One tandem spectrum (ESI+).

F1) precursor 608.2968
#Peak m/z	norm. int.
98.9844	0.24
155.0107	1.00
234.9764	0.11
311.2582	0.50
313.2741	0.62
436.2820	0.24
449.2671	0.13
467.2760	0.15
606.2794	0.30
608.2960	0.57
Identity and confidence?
Precursor loses C2H8NO4P to 467.2760. Tentative formulas, best first: C31H47NO9P+ (score 0.23, explains 95%). RT = 655 s

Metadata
Organism: Vibrio
Instrument: impact II
Preparation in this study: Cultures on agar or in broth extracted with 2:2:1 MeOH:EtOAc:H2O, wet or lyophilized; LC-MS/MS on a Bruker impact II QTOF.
Strain: MCA25
Extract: Wet
Medium: agar
Dataset: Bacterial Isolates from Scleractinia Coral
